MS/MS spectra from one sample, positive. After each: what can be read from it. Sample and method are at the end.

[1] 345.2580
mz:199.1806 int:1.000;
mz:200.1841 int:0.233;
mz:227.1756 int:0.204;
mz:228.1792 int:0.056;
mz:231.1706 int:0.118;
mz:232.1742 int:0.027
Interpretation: Ion C17H34N3O4+, likely [M+H]+ of C17H33N3O4; structure open. What was isolated is the M+1 isotope of that ion. RT = 2.4 min

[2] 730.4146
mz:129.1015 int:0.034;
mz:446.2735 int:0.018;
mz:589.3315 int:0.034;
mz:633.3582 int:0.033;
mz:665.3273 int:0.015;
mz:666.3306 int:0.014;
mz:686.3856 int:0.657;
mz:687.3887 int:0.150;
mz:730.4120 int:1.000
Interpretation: Tentatively CC(C)C(NC(=O)C(NC(=O)C1CCCN1C(=O)C(N)C(C)O)C(C)C)C(=O)NC(C(=O)N1CCCC1C(=O)N1CCCC1C(=O)O)C(C)C or a related isomer (C34H57N7O9, [M+Na]+). Another ion of the same compound would help confirm this. RT = 2.6 min

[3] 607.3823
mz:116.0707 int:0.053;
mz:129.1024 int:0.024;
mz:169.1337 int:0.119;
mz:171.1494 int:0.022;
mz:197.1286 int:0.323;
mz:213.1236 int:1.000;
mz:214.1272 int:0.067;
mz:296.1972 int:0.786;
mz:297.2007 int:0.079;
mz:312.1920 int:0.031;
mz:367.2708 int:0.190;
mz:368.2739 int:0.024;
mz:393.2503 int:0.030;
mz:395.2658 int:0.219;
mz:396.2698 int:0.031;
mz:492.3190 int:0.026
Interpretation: Tentatively CC(C)C(NC(=O)C1CCCN1)C(=O)NC(C(=O)NC(C(=O)N1CCCC1C(=O)N1CCCC1C(=O)O)C(C)C)C(C)C or a related isomer (C30H50N6O7, [M+H]+). Class: Polypeptides. RT = 2.5 min.
Structure candidates for C30H50N6O7 [M+H]+, most likely first: 65% CC(C)C(NC(=O)C1CCCN1)C(=O)NC(C(=O)NC(C(=O)N1CCCC1C(=O)N1CCCC1C(=O)O)C(C)C)C(C)C; 4% CC(C)C(N)C(=O)N1CCCC1C(=O)NC(C(=O)NC(C(=O)N1CCCC1C(=O)N1CCCC1C(=O)O)C(C)C)C(C)C (in silico); 31% something else

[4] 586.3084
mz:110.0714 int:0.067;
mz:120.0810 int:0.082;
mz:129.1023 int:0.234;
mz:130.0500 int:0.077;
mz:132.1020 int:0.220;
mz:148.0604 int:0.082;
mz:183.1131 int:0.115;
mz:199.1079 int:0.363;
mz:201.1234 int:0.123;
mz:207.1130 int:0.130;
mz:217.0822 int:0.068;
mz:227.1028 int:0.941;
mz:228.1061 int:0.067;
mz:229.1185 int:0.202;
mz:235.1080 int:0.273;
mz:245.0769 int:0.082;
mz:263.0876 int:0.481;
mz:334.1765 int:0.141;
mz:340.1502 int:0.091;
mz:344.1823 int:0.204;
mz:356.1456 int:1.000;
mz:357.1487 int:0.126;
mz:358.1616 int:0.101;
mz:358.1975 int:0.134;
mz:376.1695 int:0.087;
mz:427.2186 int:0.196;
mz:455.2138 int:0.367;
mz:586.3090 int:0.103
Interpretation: Ion C26H44N5O10+, likely [M+H]+ of C26H43N5O10; structure open. RT = 2.4 min

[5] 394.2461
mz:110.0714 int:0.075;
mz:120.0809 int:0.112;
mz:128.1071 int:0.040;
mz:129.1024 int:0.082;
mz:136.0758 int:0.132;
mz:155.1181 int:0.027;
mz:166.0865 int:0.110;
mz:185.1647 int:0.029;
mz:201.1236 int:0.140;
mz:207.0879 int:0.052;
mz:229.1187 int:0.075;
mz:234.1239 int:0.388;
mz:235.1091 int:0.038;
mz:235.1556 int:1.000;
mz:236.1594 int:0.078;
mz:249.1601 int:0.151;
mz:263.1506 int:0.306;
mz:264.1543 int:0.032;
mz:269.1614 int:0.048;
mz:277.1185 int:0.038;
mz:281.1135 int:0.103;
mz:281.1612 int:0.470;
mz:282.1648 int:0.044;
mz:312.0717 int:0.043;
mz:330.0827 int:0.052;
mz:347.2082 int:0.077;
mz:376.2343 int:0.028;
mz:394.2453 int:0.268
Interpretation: Fragments with one fitting formula: 136.0758 C8H10NO+, 120.0809 C8H10N+, 110.0714 C5H8N3+. Tentative formulas, best first: C19H32N5O4+ 0.48. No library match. RT = 2.4 min

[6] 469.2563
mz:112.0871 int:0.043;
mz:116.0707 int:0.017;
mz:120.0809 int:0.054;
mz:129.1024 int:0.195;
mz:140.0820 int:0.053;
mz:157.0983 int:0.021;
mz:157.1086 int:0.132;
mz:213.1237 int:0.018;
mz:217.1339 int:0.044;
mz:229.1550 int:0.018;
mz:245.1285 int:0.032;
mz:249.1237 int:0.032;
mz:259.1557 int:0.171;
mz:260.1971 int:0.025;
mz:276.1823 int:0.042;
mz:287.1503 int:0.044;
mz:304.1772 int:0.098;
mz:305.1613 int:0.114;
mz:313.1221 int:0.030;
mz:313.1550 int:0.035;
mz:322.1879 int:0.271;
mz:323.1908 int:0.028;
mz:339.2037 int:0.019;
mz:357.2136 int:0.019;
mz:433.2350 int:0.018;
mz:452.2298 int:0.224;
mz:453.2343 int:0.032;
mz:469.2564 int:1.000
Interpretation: Mass differences fit NH3 to 452.2298. Tentatively Arg-Phe-Phe, NC(N)=NCCCC(N)C(=O)NC(Cc1ccccc1)C(=O)NC(Cc1ccccc1)C(=O)O or a related isomer (C24H32N6O4, [M+H]+). Class: Polypeptides. RT = 2.6 min.
Structure candidates for C24H32N6O4 [M+H]+, most likely first: 39% Arg-Phe-Phe, NC(N)=NCCCC(N)C(=O)NC(Cc1ccccc1)C(=O)NC(Cc1ccccc1)C(=O)O; 5% Phe-Arg-Phe, NC(N)=NCCCC(NC(=O)C(N)Cc1ccccc1)C(=O)NC(Cc1ccccc1)C(=O)O; 56% something else

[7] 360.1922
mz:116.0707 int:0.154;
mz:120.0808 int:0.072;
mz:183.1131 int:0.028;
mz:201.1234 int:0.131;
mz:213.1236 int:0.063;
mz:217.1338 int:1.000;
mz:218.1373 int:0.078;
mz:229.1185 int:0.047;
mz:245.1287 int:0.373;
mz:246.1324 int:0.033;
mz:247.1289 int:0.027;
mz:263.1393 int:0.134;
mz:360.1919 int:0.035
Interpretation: [M+H]+ of C19H25N3O4; probably Pro-Phe-Pro, O=C(NC(Cc1ccccc1)C(=O)N1CCCC1C(=O)O)C1CCCN1 or a near isomer. RT = 2.6 min.
Structure candidates for C19H25N3O4 [M+H]+, most likely first: 73% Pro-Phe-Pro, O=C(NC(Cc1ccccc1)C(=O)N1CCCC1C(=O)O)C1CCCN1; 8% Phe-Pro-Pro, NC(Cc1ccccc1)C(=O)N1CCCC1C(=O)N1CCCC1C(=O)O; 19% something else

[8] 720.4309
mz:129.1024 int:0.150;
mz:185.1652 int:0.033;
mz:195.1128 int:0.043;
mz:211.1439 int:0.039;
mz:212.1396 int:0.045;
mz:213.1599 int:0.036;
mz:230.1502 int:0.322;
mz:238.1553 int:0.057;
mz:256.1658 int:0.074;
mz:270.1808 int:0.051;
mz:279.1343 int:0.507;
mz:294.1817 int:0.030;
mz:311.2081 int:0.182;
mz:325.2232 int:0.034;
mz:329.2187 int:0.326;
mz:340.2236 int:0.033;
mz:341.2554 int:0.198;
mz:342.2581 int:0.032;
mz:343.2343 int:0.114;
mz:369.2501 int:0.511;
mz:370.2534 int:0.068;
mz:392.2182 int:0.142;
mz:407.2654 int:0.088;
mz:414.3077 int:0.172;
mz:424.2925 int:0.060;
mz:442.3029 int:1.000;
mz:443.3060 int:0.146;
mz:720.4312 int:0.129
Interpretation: Tentatively CCC(C)C(NC(=O)C(NC(=O)C(CCCCN)NC(=O)C(N)C(C)O)C(C)C)C(=O)N1CCCC1C(=O)NC(Cc1ccc(O)cc1)C(=O)O or a related isomer (C35H57N7O9, [M+H]+). RT = 2.4 min

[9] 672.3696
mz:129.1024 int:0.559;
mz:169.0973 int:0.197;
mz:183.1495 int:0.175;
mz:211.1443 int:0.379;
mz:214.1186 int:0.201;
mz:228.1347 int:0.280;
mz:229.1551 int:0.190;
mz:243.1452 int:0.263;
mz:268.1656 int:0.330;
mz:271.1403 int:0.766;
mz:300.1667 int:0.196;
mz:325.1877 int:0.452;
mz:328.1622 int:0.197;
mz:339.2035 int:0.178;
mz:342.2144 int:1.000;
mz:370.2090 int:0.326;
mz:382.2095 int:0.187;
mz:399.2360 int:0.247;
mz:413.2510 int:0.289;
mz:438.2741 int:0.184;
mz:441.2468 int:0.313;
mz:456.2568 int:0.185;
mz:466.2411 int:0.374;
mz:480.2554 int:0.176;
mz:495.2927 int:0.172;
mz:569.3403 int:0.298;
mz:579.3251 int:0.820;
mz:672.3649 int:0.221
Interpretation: Tentative composition C28H50N9O10+. RT = 2.5 min

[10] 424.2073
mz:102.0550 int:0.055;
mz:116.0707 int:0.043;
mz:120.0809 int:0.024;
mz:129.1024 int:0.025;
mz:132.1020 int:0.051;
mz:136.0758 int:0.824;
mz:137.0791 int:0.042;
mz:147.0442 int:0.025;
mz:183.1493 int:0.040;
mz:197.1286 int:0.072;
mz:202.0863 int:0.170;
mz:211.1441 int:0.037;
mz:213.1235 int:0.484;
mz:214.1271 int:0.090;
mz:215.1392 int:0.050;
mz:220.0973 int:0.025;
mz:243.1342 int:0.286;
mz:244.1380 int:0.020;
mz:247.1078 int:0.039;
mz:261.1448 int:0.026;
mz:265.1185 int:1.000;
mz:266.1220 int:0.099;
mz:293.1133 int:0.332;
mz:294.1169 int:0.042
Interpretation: Tentatively Tyr-Leu-Glu, CC(C)CC(NC(=O)C(N)Cc1ccc(O)cc1)C(=O)NC(CCC(=O)O)C(=O)O or a related isomer (C20H29N3O7, [M+H]+). RT = 2.4 min

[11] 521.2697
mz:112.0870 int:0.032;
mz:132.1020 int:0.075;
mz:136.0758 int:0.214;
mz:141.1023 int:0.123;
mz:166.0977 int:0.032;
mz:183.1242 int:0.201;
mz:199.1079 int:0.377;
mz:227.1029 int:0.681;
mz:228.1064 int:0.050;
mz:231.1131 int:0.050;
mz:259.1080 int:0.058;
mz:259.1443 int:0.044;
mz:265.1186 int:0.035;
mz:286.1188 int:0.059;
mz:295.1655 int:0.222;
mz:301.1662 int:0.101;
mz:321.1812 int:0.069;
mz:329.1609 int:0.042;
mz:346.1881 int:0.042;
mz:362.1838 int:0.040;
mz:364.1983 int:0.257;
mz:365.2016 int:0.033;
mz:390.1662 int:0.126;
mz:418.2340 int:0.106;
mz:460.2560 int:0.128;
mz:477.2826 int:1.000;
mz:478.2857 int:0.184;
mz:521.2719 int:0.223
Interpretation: Fragments with one fitting formula: 141.1023 C7H13N2O+, 136.0758 C8H10NO+, 132.1020 C6H14NO2+. Formula: undetermined. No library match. RT = 2.5 min

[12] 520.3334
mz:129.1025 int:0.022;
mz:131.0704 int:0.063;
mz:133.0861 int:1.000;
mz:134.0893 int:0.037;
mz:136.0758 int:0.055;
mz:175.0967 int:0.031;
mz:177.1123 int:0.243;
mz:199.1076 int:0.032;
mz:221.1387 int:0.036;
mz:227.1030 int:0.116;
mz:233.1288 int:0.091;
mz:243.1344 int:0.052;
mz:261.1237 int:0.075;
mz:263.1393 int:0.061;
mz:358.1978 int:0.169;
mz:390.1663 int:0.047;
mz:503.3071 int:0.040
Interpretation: [M+NH4]+ of C22H46O12; probably undecaethylene glycol, OCCOCCOCCOCCOCCOCCOCCOCCOCCOCCOCCO or a near isomer. Class: Organooxygen compounds. RT = 2.7 min.
Structure candidates for C22H46O12 [M+NH4]+, most likely first: 39% undecaethylene glycol, OCCOCCOCCOCCOCCOCCOCCOCCOCCOCCOCCO; 61% something else

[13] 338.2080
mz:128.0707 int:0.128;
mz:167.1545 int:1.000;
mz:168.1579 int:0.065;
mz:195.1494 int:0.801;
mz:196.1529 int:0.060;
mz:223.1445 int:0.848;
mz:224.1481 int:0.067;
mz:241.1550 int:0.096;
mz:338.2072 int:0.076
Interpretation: Ion C17H28N3O4+, likely [M+H]+ of C17H27N3O4; structure open. Class: Carboxylic acids and derivatives. RT = 2.5 min

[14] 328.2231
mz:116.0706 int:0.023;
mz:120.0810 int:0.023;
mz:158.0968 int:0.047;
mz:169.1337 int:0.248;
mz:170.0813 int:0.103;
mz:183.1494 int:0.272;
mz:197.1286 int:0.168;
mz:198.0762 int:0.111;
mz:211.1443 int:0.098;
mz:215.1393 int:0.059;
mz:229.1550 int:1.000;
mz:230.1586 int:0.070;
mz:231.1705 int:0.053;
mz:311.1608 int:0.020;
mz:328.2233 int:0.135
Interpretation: Ion C16H30N3O4+, likely [M+H]+ of C16H29N3O4; structure open. Class: Carboxylic acids and derivatives. RT = 2.7 min.
Structure candidates for C16H29N3O4 [M+H]+, most likely first: 19% Diprotin B, CC(C)CC(NC(=O)C1CCCN1C(=O)C(N)C(C)C)C(=O)O; 9% CCC(C)C(NC(=O)C1CCCN1C(=O)C(N)C(C)C)C(=O)O; 72% something else

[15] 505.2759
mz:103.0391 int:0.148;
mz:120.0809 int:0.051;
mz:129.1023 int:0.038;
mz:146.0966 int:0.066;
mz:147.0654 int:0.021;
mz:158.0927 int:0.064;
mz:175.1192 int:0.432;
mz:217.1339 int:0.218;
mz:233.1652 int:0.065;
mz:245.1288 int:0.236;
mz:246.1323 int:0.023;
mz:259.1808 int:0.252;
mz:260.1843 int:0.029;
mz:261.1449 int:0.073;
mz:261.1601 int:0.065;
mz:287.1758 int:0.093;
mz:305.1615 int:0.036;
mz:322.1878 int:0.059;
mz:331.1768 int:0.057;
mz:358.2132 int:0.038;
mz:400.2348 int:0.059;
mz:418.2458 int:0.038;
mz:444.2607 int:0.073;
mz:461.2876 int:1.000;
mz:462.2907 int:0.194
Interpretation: Mass differences fit CO2 to 461.2876. Tentative composition C24H37N6O6+. RT = 2.7 min

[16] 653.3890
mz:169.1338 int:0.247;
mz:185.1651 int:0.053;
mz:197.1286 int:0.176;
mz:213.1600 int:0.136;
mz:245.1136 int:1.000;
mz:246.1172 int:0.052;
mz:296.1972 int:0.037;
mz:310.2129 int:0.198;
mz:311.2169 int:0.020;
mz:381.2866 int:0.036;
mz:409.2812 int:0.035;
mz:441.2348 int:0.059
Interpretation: Tentatively CC(C)CC(NC(=O)C(N)C(C)C)C(=O)N1CCCC1C(=O)NC(C(=O)N1CCCC1C(=O)NC(CCC(=O)O)C(=O)O)C(C)C or a related isomer (C31H52N6O9, [M+H]+). RT = 2.7 min.
Structure candidates for C31H52N6O9 [M+H]+, most likely first: 57% CC(C)CC(NC(=O)C(N)C(C)C)C(=O)N1CCCC1C(=O)NC(C(=O)N1CCCC1C(=O)NC(CCC(=O)O)C(=O)O)C(C)C; 43% something else

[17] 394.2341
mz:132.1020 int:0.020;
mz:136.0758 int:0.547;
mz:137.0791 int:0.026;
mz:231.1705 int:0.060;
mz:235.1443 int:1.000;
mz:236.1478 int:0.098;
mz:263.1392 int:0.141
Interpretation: Tentatively Tyr-Val-Ile, CCC(C)C(NC(=O)C(NC(=O)C(N)Cc1ccc(O)cc1)C(C)C)C(=O)O or a related isomer (C20H31N3O5, [M+H]+). RT = 2.7 min.
Structure candidates for C20H31N3O5 [M+H]+, most likely first: 11% Tyr-Val-Leu, CC(C)CC(NC(=O)C(NC(=O)C(N)Cc1ccc(O)cc1)C(C)C)C(=O)O; 7% Tyr-Val-Ile, CCC(C)C(NC(=O)C(NC(=O)C(N)Cc1ccc(O)cc1)C(C)C)C(=O)O; 82% something else

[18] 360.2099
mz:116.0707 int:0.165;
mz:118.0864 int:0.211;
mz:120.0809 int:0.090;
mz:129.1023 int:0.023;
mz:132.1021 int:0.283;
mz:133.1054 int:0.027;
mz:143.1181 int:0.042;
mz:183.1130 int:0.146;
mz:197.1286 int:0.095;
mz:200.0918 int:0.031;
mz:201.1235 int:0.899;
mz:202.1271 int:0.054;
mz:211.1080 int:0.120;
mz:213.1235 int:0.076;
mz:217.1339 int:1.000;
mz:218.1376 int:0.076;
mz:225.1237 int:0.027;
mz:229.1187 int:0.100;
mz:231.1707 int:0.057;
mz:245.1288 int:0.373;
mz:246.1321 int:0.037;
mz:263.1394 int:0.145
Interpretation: Fragments with one fitting formula: 132.1021 C6H14NO2+, 120.0809 C8H10N+, 118.0864 C5H12NO2+, 116.0707 C5H10NO2+. Formula: undetermined. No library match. RT = 2.7 min

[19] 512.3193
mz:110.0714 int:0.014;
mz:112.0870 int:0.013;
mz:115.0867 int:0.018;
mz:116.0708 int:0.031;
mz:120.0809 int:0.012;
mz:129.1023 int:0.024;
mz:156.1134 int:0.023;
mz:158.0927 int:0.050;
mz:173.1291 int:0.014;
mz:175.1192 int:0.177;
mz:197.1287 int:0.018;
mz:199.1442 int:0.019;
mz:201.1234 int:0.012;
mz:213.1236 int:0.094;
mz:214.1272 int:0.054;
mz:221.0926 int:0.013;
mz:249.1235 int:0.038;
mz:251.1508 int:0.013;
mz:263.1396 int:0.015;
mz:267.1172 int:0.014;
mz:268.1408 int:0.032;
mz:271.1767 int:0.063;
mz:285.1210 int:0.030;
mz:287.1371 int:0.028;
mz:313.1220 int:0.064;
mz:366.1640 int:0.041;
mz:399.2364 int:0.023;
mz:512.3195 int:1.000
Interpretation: Ion C23H42N7O6+, likely [M+H]+ of C23H41N7O6; structure open. RT = 2.6 min

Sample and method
Species: Pseudomonas sp. OV529
MS platform: Q Exactive
Study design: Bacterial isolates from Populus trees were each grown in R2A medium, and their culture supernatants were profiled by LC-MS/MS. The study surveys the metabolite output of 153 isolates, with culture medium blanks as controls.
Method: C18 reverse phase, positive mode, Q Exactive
Strain: Pseudomonas sp. OV529
Medium: R2A
Extract: methanol-water (1:1)
Material: culture supernatant
Dataset: Populus trees 153 microbial isolates
Keywords: Populus tree, Plant-microbiome
Repository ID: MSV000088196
